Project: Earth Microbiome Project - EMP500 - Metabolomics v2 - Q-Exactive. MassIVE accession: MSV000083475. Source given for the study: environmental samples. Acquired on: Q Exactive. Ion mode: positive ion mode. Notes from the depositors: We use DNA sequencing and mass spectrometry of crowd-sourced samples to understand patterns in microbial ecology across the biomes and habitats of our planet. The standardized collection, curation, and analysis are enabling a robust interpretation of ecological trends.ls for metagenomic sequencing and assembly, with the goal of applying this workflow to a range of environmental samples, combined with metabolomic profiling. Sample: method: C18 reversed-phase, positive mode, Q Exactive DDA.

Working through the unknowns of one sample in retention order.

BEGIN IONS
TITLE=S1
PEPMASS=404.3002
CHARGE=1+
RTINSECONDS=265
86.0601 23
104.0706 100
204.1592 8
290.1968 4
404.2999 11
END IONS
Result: Best ion formula, uncertain: C21H42NO6+. A better scan would help confirm this.
Peak formulas, by exact mass: 86.0601 C4H8NO+; 104.0706 C4H10NO2+; 204.1592 C10H22NO3+; 290.1968 C14H28NO5+; 404.2999 C21H42NO6+ (precursor)

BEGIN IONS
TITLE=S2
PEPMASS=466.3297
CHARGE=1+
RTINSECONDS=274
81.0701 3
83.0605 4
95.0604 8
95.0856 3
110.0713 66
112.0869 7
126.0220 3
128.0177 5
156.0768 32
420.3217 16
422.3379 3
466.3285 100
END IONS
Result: By mass alone: 156.0768 C6H10N3O2+, 112.0869 C5H10N3+, 110.0713 C5H8N3+, 95.0604 C5H7N2+, 83.0605 C4H7N2+. No formula scored well. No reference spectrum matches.

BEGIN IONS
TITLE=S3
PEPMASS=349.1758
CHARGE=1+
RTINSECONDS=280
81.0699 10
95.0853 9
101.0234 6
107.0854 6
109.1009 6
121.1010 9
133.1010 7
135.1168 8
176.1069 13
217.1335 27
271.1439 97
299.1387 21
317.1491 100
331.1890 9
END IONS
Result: Mass differences fit CH4O to 317.1491, C5H8O4 to 217.1335. Tentative formulas, best first: C18H25N2O5+ (93% of fragment height). Top candidate: [M+H]+ of C18H24N2O5. If C18H25N2O5+: main product ions: 317.1491 C17H21N2O4+, 299.1387 C17H19N2O3+, 271.1439 C16H19N2O2+, 217.1335 C13H17N2O+, 176.1069 C11H14NO+, 109.1009 C8H13+, 107.0854 C8H11+, 101.0234 C4H5O3+, 95.0853 C7H11+, 81.0699 C6H9+. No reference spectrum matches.

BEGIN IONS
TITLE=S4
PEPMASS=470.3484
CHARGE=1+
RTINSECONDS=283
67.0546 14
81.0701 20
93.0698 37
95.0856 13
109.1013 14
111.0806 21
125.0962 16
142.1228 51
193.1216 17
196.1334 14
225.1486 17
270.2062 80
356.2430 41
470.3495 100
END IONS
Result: Best ion formula, uncertain: C26H48NO6+.
Peak formulas, by exact mass: 67.0546 C5H7+; 81.0701 C6H9+; 93.0698 C7H9+; 95.0856 C7H11+; 109.1013 C8H13+; 111.0806 C7H11O+; 125.0962 C8H13O+; 142.1228 C8H16NO+; 193.1216 C12H17O2+; 196.1334 C11H18NO2+; 225.1486 C13H21O3+; 270.2062 C15H28NO3+; 356.2430 C19H34NO5+; 470.3495 C26H48NO6+ (precursor)

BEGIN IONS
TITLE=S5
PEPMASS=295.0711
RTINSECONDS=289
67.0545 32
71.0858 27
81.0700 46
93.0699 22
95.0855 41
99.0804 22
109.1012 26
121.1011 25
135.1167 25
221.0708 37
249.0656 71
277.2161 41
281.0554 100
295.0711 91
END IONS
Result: Mass differences fit CH2O2 to 249.0656, C2H2O3 to 221.0708. By mass alone: 109.1012 C8H13+, 99.0804 C6H11O+, 95.0855 C7H11+, 93.0699 C7H9+, 81.0700 C6H9+, 71.0858 C5H11+, 67.0545 C5H7+. No formula scored well. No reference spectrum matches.

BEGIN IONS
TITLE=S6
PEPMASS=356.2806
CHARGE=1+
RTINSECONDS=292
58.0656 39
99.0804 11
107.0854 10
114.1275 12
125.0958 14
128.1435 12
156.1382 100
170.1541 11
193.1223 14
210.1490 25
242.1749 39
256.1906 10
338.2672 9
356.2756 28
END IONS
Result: By mass alone: 170.1541 C10H20NO+, 156.1382 C9H18NO+, 128.1435 C8H18N+, 125.0958 C8H13O+, 114.1275 C7H16N+, 107.0854 C8H11+, 99.0804 C6H11O+, 58.0656 C3H8N+. No formula scored well. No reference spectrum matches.

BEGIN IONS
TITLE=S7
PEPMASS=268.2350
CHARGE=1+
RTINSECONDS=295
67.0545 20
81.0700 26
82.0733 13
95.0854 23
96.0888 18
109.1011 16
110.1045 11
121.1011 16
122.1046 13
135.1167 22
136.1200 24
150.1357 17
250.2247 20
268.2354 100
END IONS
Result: Ion formula C17H31O2+; adduct and structure open. The selected precursor is its M+1 isotope peak.

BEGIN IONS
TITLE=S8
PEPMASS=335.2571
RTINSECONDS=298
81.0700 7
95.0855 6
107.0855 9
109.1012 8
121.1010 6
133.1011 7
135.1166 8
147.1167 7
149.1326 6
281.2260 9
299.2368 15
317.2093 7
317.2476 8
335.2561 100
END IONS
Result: Tentatively 11-Keto-pregnanediol, CC(O)C1CCC2C3CCC4CC(O)CCC4(C)C3C(=O)CC12C or a related isomer (C21H34O3, [M+H]+). Likely class: Steroids and steroid derivatives.
Peak formulas, by exact mass: 81.0700 C6H9+; 95.0855 C7H11+; 107.0855 C8H11+; 109.1012 C8H13+; 149.1326 C11H17+; 281.2260 C21H29+ loss of 3 H2O; 299.2368 C21H31O+ loss of 2 H2O; 317.2476 C21H33O2+ loss of H2O; 335.2561 C21H35O3+ (precursor)
